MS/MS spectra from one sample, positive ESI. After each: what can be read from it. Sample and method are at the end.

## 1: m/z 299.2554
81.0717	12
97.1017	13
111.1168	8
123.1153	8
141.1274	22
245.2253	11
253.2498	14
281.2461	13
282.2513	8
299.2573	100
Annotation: Composition C18H35O3+; not identified further. This scan alone may not settle the call. Elutes at 8.8 min.

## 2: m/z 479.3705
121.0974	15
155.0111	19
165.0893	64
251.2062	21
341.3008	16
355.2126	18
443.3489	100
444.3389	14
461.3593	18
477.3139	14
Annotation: Tentative composition C29H51O5+. Much of the strong signal is not assigned to this ion. Elutes at 8.8 min.

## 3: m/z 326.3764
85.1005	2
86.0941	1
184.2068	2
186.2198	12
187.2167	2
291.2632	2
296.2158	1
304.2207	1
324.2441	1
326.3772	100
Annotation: [M]+ of C22H48N; a weak lead is Didecyl-dimethylammonium, CCCCCCCCCC[N+](C)(C)CCCCCCCCCC or something close to it. Class: Organonitrogen compounds. Estimated probability 0.57. Elutes at 8.9 min.
Peak assignments: 85.1005 C6H13+; 186.2198 C12H28N+; 326.3772 C22H48N+ (precursor)
Ranked candidates for C22H48N [M]+: Didecyl-dimethylammonium, CCCCCCCCCC[N+](C)(C)CCCCCCCCCC 0.57; none of these 0.43

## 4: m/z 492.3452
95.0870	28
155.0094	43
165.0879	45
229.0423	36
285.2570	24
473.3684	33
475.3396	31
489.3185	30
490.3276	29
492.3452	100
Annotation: Tentative composition C25H51NO6P+. This scan alone may not settle the call. Elutes at 8.9 min.

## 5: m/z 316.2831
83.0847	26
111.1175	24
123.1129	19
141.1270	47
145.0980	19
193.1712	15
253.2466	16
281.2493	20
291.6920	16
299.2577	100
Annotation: Composition C18H38NO3+; not identified further. Elutes at 8.9 min.

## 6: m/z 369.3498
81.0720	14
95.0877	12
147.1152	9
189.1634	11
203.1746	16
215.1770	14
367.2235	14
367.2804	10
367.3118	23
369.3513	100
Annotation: Composition C27H45+; not identified further. This scan alone may not settle the call. Elutes at 8.9 min.

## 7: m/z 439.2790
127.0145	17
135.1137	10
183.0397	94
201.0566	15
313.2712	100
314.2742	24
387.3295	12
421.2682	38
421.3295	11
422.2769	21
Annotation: Tentative composition C21H44O7P+. Elutes at 9.0 min.

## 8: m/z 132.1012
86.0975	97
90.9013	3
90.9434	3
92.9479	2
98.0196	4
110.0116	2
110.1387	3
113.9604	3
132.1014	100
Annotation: Composition C6H14NO2+; not identified further. This scan alone may not settle the call. Elutes at 9.0 min.

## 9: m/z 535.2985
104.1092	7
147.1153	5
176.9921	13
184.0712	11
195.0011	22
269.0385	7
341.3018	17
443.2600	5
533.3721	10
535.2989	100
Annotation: Tentative formulas, best first: C24H49NaO9P+ 0.10. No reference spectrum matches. Elutes at 9.0 min.

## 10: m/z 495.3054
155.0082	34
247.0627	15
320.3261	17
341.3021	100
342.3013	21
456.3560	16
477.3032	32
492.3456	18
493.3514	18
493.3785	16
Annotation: Tentative composition C24H48O8P+. This scan alone may not settle the call. Elutes at 9.1 min.

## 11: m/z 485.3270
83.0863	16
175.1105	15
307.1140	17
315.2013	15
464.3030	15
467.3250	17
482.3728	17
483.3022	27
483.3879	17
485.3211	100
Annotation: Tentative composition C30H45O5+. This scan alone may not settle the call. Elutes at 9.1 min.

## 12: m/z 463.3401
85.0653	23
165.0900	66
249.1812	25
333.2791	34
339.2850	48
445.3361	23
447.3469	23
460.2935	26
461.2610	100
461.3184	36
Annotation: Fragments with one fitting formula: 85.0653 C5H9O+. No confident formula. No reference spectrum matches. Elutes at 9.1 min.

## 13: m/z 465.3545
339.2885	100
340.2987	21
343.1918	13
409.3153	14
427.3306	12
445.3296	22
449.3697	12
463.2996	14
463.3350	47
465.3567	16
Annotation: Tentative composition C28H49O5+. Elutes at 9.2 min.

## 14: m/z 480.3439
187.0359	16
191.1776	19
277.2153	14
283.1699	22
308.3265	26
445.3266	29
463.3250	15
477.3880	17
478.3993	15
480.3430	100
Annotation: Tentative composition C24H51NO6P+. This scan alone may not settle the call. Elutes at 9.2 min.

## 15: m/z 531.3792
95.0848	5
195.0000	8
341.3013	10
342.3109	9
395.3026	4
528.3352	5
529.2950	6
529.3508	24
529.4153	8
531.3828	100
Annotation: Fragments with one fitting formula: 95.0848 C7H11+. No confident formula. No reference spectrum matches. Elutes at 9.2 min.

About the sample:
Organism: Mus musculus
Instrument: maXis
Preparation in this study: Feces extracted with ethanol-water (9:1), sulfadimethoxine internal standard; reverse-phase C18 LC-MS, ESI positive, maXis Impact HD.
Material: feces
Treatment: high-fat diet
Strain: C57Bl/6
Method: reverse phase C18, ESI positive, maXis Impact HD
Antibiotics: none
Time: 6 months
Health: T1d, NASH driven HCC
Extract: ethanol-water (9:1)
Study: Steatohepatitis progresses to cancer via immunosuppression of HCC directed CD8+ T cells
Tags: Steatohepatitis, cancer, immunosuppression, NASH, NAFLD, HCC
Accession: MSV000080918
